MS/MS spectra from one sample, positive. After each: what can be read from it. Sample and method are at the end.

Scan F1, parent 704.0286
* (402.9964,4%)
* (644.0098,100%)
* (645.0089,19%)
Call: Losses from the precursor: C2H4O2 to 644.0098. Tentative formulas, best first: C18H21ClF2N3O22+ (score 0.99, explains 59%). If right, neutral C18H20ClF2N3O22, [M+H]+. Observed at 1.1 min.

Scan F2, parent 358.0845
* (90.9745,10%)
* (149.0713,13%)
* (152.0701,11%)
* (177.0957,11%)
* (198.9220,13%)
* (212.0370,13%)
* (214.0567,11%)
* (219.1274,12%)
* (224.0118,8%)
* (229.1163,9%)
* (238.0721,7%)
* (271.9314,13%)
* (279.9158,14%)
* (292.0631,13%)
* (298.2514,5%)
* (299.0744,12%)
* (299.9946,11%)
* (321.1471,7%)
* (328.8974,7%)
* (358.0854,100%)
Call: Best ion formula, uncertain: C17H16N3O4S+. A better scan would help confirm this. Observed at 2.6 min.

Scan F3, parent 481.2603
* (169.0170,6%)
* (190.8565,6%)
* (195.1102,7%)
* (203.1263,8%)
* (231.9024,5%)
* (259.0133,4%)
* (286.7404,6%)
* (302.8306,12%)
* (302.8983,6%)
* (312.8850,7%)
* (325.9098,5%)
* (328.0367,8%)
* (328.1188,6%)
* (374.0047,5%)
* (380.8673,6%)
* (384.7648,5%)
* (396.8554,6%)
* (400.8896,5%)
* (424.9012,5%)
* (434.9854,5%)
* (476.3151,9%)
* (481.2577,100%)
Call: Ion formula C20H42NaO11+; adduct and structure open. Another ion of the same compound would help confirm this. Observed at 2.6 min.

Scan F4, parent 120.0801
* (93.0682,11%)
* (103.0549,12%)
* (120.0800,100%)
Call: Best ion formula, uncertain: C8H10N+. Possibly formed in the source. Observed at 0.6 min.
Peak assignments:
- 93.0682: C7H9+
- 103.0549: C8H7+
- 120.0800: C8H10N+ precursor

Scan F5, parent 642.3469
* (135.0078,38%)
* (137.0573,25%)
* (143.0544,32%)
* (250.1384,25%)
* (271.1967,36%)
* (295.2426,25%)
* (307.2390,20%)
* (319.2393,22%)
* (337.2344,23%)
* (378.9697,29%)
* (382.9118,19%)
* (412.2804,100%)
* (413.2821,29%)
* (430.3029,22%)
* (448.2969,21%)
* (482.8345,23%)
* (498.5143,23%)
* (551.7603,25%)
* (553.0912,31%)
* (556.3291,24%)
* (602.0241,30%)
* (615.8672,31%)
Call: Ion formula C32H52NO12+; adduct and structure open. A better scan would help confirm this. Observed at 2.9 min.

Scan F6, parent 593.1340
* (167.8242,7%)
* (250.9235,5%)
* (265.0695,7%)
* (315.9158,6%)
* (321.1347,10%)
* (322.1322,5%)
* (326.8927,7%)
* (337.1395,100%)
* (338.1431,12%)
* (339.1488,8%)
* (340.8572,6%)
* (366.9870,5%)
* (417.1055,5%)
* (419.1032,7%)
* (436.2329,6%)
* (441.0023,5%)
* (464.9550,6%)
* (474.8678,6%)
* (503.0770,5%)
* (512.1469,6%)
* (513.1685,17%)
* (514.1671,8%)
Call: Best ion formula, uncertain: C25H30NaO13S+. A better scan would help confirm this. Observed at 2.8 min.
Peak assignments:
- 366.9870: C12H8NaO12+
- 419.1032: C17H23O10S+
- 513.1685: C25H30NaO10+

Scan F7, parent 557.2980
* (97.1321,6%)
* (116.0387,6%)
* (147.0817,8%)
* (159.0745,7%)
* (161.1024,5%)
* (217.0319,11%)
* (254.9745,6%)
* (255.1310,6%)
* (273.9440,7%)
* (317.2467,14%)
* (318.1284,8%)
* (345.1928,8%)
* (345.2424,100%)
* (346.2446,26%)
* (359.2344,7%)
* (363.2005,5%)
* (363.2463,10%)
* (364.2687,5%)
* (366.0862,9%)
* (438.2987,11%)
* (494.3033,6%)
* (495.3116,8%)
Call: Best ion formula, uncertain: C28H45O11+. A better scan would help confirm this. Observed at 3.7 min.
Peak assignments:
- 217.0319: C8H9O7+
- 317.2467: C21H33O2+
- 345.1928: C17H29O7+
- 345.2424: C22H33O3+
- 359.2344: C26H31O+
- 363.2005: C17H31O8+

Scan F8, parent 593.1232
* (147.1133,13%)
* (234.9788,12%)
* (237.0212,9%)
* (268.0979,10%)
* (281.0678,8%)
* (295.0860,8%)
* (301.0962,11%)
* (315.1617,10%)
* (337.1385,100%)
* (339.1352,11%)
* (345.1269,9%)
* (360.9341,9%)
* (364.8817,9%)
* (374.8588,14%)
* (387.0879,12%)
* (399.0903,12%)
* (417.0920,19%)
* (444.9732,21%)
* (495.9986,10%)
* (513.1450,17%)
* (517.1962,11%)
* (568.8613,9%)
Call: Best ion formula, uncertain: C25H30NaO13S+. A better scan would help confirm this. Observed at 2.8 min.
Peak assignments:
- 295.0860: C11H19O7S+
- 513.1450: C23H29O11S+

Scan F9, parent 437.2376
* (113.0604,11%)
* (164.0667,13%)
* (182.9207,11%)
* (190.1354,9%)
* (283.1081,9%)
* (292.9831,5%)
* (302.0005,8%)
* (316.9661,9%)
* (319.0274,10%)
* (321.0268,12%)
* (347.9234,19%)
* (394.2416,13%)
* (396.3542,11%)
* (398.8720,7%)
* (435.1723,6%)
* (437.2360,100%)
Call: Best ion formula, uncertain: C18H38NaO10+. Another ion of the same compound would help confirm this. Observed at 2.5 min.

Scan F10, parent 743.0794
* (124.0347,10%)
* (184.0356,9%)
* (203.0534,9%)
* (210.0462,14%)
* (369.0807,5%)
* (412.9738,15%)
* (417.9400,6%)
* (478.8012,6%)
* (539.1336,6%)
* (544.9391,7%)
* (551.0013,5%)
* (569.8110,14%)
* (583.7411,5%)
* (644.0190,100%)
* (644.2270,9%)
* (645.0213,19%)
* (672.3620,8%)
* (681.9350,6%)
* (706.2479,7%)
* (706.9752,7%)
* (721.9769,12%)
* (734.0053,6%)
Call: Tentative formulas, best first: C36H23O18+ (score 0.08, explains 54%). Observed at 0.7 min.

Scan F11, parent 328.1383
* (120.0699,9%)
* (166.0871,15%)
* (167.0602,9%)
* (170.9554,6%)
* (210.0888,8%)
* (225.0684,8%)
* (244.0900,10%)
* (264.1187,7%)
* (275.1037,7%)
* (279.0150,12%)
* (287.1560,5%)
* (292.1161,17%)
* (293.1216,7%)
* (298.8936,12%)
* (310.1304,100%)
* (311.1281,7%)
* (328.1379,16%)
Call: Best ion formula, uncertain: C15H22NO7+. Observed at 0.7 min.
Peak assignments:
- 166.0871: C9H12NO2+
- 210.0888: C14H12NO+
- 292.1161: C15H18NO5+
- 310.1304: C15H20NO6+
- 328.1379: C15H22NO7+ precursor

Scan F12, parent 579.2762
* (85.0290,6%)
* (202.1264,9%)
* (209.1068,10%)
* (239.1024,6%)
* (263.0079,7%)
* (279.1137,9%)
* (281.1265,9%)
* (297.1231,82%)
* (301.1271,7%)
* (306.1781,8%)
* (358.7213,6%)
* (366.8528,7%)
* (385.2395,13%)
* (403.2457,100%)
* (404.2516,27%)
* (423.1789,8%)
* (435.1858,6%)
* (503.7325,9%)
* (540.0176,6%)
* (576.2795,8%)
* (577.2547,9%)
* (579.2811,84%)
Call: Best ion formula, uncertain: C28H44NaO11+. Another ion of the same compound would help confirm this. Observed at 3.7 min.
Peak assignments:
- 85.0290: C4H5O2+
- 239.1024: C14H16NaO2+
- 579.2811: C28H44NaO11+ precursor

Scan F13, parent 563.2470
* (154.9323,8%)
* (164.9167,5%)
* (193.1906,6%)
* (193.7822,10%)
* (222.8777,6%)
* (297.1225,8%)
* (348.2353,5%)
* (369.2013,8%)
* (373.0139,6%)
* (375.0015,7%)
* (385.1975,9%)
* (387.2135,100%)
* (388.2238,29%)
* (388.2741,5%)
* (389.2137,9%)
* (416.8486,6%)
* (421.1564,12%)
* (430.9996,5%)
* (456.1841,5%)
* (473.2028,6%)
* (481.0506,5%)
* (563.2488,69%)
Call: Best ion formula, uncertain: C27H40NaO11+. Observed at 3.5 min.
Peak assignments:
- 387.2135: C21H32NaO5+
- 473.2028: C22H33O11+
- 563.2488: C27H40NaO11+ precursor

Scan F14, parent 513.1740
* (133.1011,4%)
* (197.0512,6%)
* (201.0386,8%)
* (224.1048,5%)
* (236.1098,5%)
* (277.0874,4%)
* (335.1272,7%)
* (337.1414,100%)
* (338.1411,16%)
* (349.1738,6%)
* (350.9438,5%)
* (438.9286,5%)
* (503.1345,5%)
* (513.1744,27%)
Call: Best ion formula, uncertain: C25H30NaO10+. A better scan would help confirm this. Observed at 2.9 min.
Peak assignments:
- 133.1011: C10H13+
- 201.0386: C8H9O6+
- 349.1738: C21H26NaO3+
- 513.1744: C25H30NaO10+ precursor

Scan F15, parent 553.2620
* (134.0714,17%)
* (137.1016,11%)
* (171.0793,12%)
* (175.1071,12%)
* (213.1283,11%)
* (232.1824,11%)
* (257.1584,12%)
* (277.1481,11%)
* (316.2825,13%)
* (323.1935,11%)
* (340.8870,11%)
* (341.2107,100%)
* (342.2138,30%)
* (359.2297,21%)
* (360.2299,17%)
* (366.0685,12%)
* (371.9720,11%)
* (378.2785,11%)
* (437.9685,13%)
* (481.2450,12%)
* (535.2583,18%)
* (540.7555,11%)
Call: Best ion formula, uncertain: C28H41O11+. Another ion of the same compound would help confirm this. Observed at 3.5 min.
Peak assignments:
- 171.0793: C12H11O+
- 213.1283: C15H17O+
- 341.2107: C22H29O3+
- 481.2450: C25H37O9+

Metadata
Species: Homo sapiens
MS platform: maXis
Study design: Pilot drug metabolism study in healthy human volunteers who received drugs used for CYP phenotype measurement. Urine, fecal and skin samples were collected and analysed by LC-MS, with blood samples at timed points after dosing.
Dataset: DrugMetabolism
MassIVE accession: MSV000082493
